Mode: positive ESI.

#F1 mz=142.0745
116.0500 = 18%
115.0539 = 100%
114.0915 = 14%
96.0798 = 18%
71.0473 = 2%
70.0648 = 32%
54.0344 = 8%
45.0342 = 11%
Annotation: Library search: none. No formula scored well. Low-mass fragments fit 96.0798 C6H10N+, 70.0648 C4H8N+. Possible markers: 70.0648 (proline immonium). Retention time: 20.5 min.

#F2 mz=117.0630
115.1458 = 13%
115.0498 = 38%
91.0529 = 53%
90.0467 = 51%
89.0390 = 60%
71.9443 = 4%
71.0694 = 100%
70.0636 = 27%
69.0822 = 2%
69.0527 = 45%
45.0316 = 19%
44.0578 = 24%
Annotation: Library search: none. No formula scored well. Retention time: 20.2 min.

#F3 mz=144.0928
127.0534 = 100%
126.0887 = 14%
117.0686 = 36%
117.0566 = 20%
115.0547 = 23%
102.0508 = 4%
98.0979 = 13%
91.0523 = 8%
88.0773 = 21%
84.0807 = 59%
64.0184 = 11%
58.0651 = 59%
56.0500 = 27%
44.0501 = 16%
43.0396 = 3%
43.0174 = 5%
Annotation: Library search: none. No formula scored well. Low-mass fragments fit 115.0547 C9H7+. Retention time: 18.8 min.

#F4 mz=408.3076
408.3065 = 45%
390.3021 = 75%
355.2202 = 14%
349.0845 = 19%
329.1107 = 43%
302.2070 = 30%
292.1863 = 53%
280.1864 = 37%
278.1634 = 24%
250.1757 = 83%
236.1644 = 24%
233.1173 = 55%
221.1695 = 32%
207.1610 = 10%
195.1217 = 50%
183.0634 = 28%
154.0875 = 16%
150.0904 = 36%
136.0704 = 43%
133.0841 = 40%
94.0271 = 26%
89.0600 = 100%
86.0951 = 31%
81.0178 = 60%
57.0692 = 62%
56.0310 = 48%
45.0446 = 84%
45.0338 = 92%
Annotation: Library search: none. No formula scored well. Low-mass fragments fit 89.0600 C4H9O2+, 57.0692 C4H9+, 45.0338 C2H5O+. Possible markers: 89.0600 (polyethylene glycol unit). Retention time: 19.5 min.

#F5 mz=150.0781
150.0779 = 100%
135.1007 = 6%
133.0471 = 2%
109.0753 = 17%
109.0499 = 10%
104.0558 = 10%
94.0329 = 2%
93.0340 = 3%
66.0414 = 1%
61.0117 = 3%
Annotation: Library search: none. No formula scored well. Low-mass fragments fit 109.0753 C6H9N2+, 93.0340 C6H5O+. Retention time: 18.9 min.

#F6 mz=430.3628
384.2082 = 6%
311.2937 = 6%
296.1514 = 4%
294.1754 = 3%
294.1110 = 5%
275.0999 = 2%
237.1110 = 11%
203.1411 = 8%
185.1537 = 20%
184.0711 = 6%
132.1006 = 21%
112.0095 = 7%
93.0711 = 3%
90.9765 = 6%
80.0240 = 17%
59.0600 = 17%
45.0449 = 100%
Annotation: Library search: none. Tentative formulas, best first: C23H48N3O4+, score 0.35. Low-mass fragments fit 80.0240 C3H2N3+, 59.0600 C2H7N2+. Retention time: 20.2 min.

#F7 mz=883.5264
883.5252 = 100% <precursor>
825.7302 = 1%
815.5801 = 5%
705.0676 = 3%
695.3626 = 4%
624.1180 = 1%
623.4982 = 12%
607.5428 = 3%
607.4033 = 1%
606.5345 = 11%
605.5280 = 8%
602.5370 = 4%
601.5146 = 4% <C37H70NaO4+>
283.0189 = 12% <C6H13NaO9P+>
123.0405 = 8%
Annotation: Tentative composition C45H81NaO13P+. Retention time: 18.9 min.

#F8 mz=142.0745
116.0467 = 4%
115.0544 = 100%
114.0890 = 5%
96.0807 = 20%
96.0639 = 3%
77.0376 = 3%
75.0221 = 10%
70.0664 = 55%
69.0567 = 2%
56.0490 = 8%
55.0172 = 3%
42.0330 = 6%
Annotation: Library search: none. No formula scored well. Low-mass fragments fit 96.0807 C6H10N+. Retention time: 19.7 min.

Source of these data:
Sample origin: Homo sapiens
Mass spectrometer: 6545 Q-TOF LC/MS
This injection: dose: 10 uL injection
Project: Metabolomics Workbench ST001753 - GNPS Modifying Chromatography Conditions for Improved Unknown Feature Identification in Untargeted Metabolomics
Keywords: GNPS
Accession: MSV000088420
